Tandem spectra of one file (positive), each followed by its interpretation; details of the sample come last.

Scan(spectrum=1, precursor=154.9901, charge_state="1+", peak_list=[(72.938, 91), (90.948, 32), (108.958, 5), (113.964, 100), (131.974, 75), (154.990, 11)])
Reads as inorganic or metal-containing ion. Eluted at 9.9 min.

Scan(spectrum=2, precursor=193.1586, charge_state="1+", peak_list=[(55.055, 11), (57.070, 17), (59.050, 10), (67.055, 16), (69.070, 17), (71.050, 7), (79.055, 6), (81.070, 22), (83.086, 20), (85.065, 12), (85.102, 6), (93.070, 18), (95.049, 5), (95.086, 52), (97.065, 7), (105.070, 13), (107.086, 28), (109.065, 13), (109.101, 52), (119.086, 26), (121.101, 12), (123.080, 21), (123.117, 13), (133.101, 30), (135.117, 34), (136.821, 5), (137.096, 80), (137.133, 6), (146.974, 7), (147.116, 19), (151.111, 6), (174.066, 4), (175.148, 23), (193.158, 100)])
Ion C13H21O+, likely [M+H]+ of C13H20O; structure open. Eluted at 9.9 min.
Candidates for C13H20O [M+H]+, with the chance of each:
beta-ionone, CC(=O)C=CC1=C(C)CCCC1(C)C, p=0.29
2-methyl-3-(2,6,6-trimethylcyclohex-2-en-1-yl)prop-2-enal, CC(C=O)=CC1C(C)=CCCC1(C)C, p=0.04
3a,6-dimethyl-6a-propan-2-yl-3,4-dihydro-1H-pentalen-2-one, CC1=CCC2(C)CC(=O)CC12C(C)C, p=0.04
CC(C)=C1CCC2(C)CC(=O)CC12C, p=0.03
none of these, p=0.60
Peak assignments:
193.158 = C13H21O+ precursor
175.148 = C13H19+ (loss of H2O)
151.111 = C10H15O+ (loss of C3H6)
147.116 = C11H15+ (loss of C2H6O)
137.133 = C10H17+ (loss of C3H4O)
137.096 = C9H13O+ (loss of C4H8)
135.117 = C10H15+ (loss of C3H6O)
133.101 = C10H13+ (loss of C3H8O)
123.117 = C9H15+ (loss of C4H6O)
123.080 = C8H11O+ (loss of C5H10)
121.101 = C9H13+ (loss of C4H8O)
119.086 = C9H11+ (loss of C4H10O)
109.101 = C8H13+ (loss of C5H8O)
109.065 = C7H9O+ (loss of C6H12)
107.086 = C8H11+ (loss of C5H10O)
105.070 = C8H9+ (loss of C5H12O)
97.065 = C6H9O+ (loss of C7H12)
95.086 = C7H11+ (loss of C6H10O)
95.049 = C6H7O+ (loss of C7H14)
93.070 = C7H9+ (loss of C6H12O)
85.102 = C6H13+ (loss of C7H8O)
85.065 = C5H9O+ (loss of C8H12)
83.086 = C6H11+ (loss of C7H10O)
81.070 = C6H9+ (loss of C7H12O)
79.055 = C6H7+ (loss of C7H14O)
71.050 = C4H7O+ (loss of C9H14)
69.070 = C5H9+ (loss of C8H12O)
67.055 = C5H7+ (loss of C8H14O)
59.050 = C3H7O+ (loss of C10H14)
57.070 = C4H9+ (loss of C9H12O)
55.055 = C4H7+ (loss of C9H14O)

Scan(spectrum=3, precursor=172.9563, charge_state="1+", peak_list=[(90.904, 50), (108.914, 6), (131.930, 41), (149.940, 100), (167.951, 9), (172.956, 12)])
Reads as inorganic or metal-containing ion. Eluted at 10.0 min.

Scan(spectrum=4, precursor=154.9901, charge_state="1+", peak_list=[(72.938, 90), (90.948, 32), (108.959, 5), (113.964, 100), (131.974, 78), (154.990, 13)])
Reads as inorganic or metal-containing ion. Eluted at 10.0 min.

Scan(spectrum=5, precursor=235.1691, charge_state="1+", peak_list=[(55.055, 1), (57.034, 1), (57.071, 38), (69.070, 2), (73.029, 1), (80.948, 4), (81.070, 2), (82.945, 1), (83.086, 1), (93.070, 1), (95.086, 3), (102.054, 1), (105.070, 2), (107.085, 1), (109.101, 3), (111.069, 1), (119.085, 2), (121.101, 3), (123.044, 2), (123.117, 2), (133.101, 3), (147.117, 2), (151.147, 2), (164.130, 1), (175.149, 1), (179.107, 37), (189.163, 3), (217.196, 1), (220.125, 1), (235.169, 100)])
[M+H]+ of C15H22O2, probably 3,5-Ditert-butyl-4-hydroxybenzaldehyde, CC(C)(C)c1cc(C=O)cc(C(C)(C)C)c1O. Eluted at 10.1 min.
Candidates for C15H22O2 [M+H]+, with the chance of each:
3,5-Ditert-butyl-4-hydroxybenzaldehyde, CC(C)(C)c1cc(C=O)cc(C(C)(C)C)c1O, p=0.84
3,5-Di-tert-butylsalicylaldehyde, CC(C)(C)c1cc(C=O)c(O)c(C(C)(C)C)c1, p=0.06
none of these, p=0.10
Peak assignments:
235.169 = C15H23O2+ precursor
179.107 = C11H15O2+ (*c1cc(C=O)cc(C(C)(C)C)c1O)
147.117 = C11H15+ (loss of C4H8O2)
133.101 = C10H13+ (loss of C5H10O2)
123.117 = C9H15+ (loss of C6H8O2)
123.044 = C7H7O2+ (loss of C8H16)
121.101 = C9H13+ (loss of C6H10O2)
119.085 = C9H11+ (loss of C6H12O2)
109.101 = C8H13+ (loss of C7H10O2)
105.070 = C8H9+ (loss of C7H14O2)
95.086 = C7H11+ (loss of C8H12O2)
81.070 = C6H9+ (loss of C9H14O2)
69.070 = C5H9+ (loss of C10H14O2)
57.071 = C4H9+ (*C(C)(C)C)

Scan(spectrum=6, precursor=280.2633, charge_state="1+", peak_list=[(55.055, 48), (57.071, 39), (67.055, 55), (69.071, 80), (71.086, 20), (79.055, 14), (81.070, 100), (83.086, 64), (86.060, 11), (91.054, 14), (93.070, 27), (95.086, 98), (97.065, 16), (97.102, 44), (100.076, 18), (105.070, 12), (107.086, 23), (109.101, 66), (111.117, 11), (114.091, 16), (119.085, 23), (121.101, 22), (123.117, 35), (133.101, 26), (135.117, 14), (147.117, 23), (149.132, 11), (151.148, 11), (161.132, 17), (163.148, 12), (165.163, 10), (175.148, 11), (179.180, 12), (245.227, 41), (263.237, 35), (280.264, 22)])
Tentatively the lipid FA 18:2 amide (C18H33NO, [M+H]+). Eluted at 10.1 min.
Peak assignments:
280.264 = C18H34NO+ precursor
263.237 = C18H31O+ (loss of NH3)
245.227 = C18H29+ (loss of H2O + NH3)
179.180 = C13H23+ (loss of C5H11NO)
163.148 = C12H19+ (loss of C6H15NO)
151.148 = C11H19+ (loss of C7H15NO)
149.132 = C11H17+ (loss of C7H17NO)
147.117 = C11H15+ (loss of C7H19NO)
135.117 = C10H15+ (loss of C8H19NO)
133.101 = C10H13+ (loss of C8H21NO)
123.117 = C9H15+ (loss of C9H19NO)
121.101 = C9H13+ (loss of C9H21NO)
119.085 = C9H11+ (loss of C9H23NO)
114.091 = C6H12NO+ (loss of C12H22)
111.117 = C8H15+ (loss of C10H19NO)
109.101 = C8H13+ (loss of C10H21NO)
107.086 = C8H11+ (loss of C10H23NO)
105.070 = C8H9+ (loss of C10H25NO)
100.076 = C5H10NO+ (loss of C13H24)
97.102 = C7H13+ (loss of C11H21NO)
97.065 = C6H9O+ (loss of C12H25N)
95.086 = C7H11+ (loss of C11H23NO)
93.070 = C7H9+ (loss of C11H25NO)
91.054 = C7H7+ (loss of C11H27NO)
86.060 = C4H8NO+ (loss of C14H26)
83.086 = C6H11+ (loss of C12H23NO)
81.070 = C6H9+ (loss of C12H25NO)
79.055 = C6H7+
71.086 = C5H11+
69.071 = C5H9+
67.055 = C5H7+
57.071 = C4H9+
55.055 = C4H7+

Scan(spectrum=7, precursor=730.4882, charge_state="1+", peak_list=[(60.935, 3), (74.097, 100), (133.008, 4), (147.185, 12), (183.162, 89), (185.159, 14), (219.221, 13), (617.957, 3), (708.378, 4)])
Tentative formulas, best first: C42H68NO9+, score 0.38. By mass alone: 74.097 C4H12N+. Eluted at 10.1 min.

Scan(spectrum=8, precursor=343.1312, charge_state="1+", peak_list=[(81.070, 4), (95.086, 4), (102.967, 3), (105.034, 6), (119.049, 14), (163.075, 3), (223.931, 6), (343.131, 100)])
By mass alone: 95.086 C7H11+, 81.070 C6H9+. Eluted at 10.1 min.

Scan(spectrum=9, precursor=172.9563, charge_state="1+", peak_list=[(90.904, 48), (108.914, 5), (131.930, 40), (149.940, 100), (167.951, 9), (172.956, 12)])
Reads as inorganic or metal-containing ion. Eluted at 10.1 min.

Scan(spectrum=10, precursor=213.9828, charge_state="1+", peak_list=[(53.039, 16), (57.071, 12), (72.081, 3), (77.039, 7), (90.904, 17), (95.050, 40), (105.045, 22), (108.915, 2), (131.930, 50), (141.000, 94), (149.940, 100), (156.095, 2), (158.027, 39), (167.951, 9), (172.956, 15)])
Reads as inorganic or metal-containing ion. A better scan would help confirm this. Eluted at 10.1 min.

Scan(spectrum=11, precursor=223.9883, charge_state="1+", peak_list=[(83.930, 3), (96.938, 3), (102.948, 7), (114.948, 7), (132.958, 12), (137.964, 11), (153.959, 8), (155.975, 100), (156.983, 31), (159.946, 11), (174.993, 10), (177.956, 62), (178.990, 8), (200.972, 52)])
Reads as inorganic or metal-containing ion. Eluted at 10.1 min.

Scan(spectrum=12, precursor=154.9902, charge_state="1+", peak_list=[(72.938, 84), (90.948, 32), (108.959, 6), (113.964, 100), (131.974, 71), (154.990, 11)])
Reads as inorganic or metal-containing ion. Eluted at 10.1 min.

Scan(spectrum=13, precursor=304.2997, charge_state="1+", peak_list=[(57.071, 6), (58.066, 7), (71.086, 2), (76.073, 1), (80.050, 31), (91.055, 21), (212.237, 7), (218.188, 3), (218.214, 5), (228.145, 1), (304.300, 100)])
[M]+ of C21H38N; a weak lead is Benzododecinium, CCCCCCCCCCCC[N+](C)(C)Cc1ccccc1 or something close to it. Eluted at 10.1 min.
Candidates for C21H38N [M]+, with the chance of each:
Benzododecinium, CCCCCCCCCCCC[N+](C)(C)Cc1ccccc1, p=0.69
Cetylpyridinium, CCCCCCCCCCCCCCCC[n+]1ccccc1, p=0.06
none of these, p=0.25
Peak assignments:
304.300 = C21H38N+ precursor
91.055 = C7H7+
80.050 = C5H6N+
71.086 = C5H11+
58.066 = C3H8N+
57.071 = C4H9+

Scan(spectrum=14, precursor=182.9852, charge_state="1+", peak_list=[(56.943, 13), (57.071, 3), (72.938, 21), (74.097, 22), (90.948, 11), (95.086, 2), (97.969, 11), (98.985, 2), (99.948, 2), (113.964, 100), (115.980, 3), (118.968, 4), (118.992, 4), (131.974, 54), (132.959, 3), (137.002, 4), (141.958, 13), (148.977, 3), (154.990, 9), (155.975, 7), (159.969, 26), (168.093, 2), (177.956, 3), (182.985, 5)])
Reads as inorganic or metal-containing ion. Eluted at 10.2 min.

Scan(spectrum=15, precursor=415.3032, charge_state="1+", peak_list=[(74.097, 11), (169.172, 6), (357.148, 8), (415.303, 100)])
Composition C21H44NaO6+; not identified further. Another ion of the same compound would help confirm this. Eluted at 10.2 min.

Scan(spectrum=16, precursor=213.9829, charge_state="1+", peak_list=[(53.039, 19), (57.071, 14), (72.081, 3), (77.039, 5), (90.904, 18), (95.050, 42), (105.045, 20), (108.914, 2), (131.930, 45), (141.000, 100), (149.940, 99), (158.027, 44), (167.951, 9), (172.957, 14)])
Reads as inorganic or metal-containing ion. A better scan would help confirm this. Eluted at 10.2 min.

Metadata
Source given for the study: environmental samples
MS platform: Q Exactive
Method: LC-MS/MS positive mode, Q Exactive
Material: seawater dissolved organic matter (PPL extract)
Setting: shipboard incubation experiment
Study: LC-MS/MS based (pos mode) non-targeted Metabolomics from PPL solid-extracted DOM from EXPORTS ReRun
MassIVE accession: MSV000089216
